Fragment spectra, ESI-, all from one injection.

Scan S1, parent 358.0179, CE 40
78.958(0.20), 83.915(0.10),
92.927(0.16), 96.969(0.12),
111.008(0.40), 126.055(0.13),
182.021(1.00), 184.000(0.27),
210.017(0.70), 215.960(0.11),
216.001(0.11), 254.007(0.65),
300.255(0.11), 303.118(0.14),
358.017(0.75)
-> No confident formula. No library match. tR 62 s.

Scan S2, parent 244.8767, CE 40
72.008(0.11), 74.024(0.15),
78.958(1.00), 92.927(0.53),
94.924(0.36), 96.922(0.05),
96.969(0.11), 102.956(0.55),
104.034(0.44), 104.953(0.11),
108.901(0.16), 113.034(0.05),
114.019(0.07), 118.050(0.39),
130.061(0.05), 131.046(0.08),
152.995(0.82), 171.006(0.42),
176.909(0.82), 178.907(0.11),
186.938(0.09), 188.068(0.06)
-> No confident formula. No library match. The spectrum may be mixed. tR 27 s.

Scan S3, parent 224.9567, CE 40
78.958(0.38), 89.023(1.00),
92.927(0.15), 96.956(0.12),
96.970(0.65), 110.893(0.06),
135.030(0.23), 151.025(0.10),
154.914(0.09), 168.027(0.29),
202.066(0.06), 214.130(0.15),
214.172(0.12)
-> No confident formula. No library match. tR 41 s.

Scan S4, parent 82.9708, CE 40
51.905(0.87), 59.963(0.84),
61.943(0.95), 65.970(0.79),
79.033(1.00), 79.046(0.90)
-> Reads as inorganic or metal-containing ion. tR 51 s.

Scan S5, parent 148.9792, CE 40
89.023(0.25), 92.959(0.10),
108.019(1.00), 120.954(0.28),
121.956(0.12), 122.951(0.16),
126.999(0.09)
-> No confident formula. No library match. The spectrum may be mixed. tR 97 s.

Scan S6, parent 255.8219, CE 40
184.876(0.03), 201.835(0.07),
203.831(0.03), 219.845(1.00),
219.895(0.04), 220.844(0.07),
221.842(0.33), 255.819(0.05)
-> Reads as inorganic or metal-containing ion. tR 131 s.

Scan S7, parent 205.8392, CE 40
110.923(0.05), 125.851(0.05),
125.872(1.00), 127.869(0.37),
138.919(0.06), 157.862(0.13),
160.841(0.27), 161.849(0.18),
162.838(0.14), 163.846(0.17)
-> Reads as inorganic or metal-containing ion. tR 88 s.

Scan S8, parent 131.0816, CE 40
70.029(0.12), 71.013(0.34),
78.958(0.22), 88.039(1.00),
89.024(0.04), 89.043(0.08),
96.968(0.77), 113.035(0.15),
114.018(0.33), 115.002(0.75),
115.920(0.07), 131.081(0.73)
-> Ion C5H11N2O2-, likely [M-H]- of C5H12N2O2; structure open. The spectrum may be mixed. tR 63 s.

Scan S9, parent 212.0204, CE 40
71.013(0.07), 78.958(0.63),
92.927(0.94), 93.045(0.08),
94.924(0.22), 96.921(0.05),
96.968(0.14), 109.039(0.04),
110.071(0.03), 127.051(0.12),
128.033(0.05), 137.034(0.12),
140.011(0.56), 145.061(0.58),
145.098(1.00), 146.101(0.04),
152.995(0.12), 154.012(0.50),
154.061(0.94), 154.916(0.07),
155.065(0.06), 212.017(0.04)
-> No confident formula. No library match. tR 27 s.

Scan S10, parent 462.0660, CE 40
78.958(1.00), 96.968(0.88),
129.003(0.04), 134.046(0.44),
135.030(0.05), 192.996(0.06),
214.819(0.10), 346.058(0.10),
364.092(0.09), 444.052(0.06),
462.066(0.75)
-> No confident formula. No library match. tR 82 s.

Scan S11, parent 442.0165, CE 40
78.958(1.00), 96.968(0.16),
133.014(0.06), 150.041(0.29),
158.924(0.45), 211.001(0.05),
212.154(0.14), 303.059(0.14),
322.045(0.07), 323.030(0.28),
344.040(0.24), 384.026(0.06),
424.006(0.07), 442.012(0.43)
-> Likely Guanosine diphosphate, Nc1nc(=O)c2ncn(C3OC(COP(=O)(O)OP(=O)(O)O)C(O)C3O)c2[nH]1 (C10H15N5O11P2, [M-H]-). Class: Purine nucleotides. tR 42 s.
Candidates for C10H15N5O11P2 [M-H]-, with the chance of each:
- Guanosine diphosphate, Nc1nc(=O)c2ncn(C3OC(COP(=O)(O)OP(=O)(O)O)C(O)C3O)c2[nH]1, p=0.80
- something else, p=0.20
Peak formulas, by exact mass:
- m/z 442.012 C10H14N5O11P2- precursor
- m/z 323.030 C8H13N4O6P2- loss of C2HNO5
- m/z 211.001 C6H4N4O3P-
- m/z 150.041 C5H4N5O- (piece *n1cnc2c(=O)nc(N)[nH]c21)
- m/z 96.968 H2O4P- dihydrogen phosphate
- m/z 78.958 O3P- metaphosphate

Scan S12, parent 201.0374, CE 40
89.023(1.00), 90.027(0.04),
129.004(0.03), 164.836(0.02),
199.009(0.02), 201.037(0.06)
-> Tentative composition C6H10NaO6-. This ion alone may not settle the call. tR 45 s.
Peak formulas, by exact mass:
- m/z 201.037 C6H10NaO6- precursor
- m/z 89.023 C3H5O3- loss of C3H5NaO3

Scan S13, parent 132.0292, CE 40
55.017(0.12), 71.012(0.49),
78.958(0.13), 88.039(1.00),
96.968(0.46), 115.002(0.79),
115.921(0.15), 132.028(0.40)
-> Neutral losses: NH3 to 115.002, CO2 to 88.039. No confident formula. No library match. tR 112 s.

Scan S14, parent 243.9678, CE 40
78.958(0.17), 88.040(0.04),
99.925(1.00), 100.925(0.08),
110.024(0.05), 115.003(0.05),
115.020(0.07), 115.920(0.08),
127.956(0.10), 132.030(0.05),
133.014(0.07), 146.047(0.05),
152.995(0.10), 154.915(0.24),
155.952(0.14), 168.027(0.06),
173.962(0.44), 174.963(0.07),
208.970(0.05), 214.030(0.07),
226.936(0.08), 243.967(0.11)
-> Reads as inorganic or metal-containing ion. tR 40 s.

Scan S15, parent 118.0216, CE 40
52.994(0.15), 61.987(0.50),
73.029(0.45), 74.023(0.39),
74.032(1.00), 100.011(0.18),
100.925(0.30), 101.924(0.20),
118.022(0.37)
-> Neutral losses: CO2 to 74.032. No confident formula. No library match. The spectrum may be mixed. tR 62 s.

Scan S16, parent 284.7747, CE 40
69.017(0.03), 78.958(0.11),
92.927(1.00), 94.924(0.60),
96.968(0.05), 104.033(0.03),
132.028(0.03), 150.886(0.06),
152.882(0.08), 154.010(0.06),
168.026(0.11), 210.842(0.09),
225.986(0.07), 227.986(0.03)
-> Reads as inorganic or metal-containing ion. tR 28 s.

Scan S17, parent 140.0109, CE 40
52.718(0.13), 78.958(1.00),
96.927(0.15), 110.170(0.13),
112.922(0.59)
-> Ion C2H7NO4P-, likely [M-H]- of C2H8NO4P; structure open. Much of the strong signal is not assigned to this ion. tR 53 s.

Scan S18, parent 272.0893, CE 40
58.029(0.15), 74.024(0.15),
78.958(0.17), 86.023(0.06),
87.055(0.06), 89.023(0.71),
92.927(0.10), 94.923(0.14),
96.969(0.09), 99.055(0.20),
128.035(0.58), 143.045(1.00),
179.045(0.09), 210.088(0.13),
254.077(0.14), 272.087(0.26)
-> Neutral losses: H2O to 254.077, C5H7NO3 to 143.045. No confident formula. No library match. tR 44 s.

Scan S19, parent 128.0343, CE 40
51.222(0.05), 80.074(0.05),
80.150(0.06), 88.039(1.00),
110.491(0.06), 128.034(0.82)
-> Tentative composition C5H6NO3-. tR 62 s.

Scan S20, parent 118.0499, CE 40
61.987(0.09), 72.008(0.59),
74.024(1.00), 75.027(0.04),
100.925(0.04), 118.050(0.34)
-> Neutral losses: C2H6O to 72.008. No confident formula. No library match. tR 29 s.

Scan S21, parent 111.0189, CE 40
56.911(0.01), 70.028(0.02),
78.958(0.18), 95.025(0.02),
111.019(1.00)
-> Reads as inorganic or metal-containing ion. tR 34 s.

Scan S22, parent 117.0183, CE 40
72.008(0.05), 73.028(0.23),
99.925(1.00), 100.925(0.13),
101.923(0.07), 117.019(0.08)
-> Reads as inorganic or metal-containing ion. The spectrum may be mixed. tR 101 s.

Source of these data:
Sample origin: Homo sapiens
Instrument: Thermo Q Exactive HF-X Orbitrap
Genotype: non-targeting control shRNA
Method: negative ion mode
Material: gastric cancer cells
Strain: SNU-668 Erastin-resistant
This injection: chromatography: Reversed phase; ACQUITY UPLC HSS T3 (100 x 2.1 mm, 1.8 µm); treatment: Control
Project: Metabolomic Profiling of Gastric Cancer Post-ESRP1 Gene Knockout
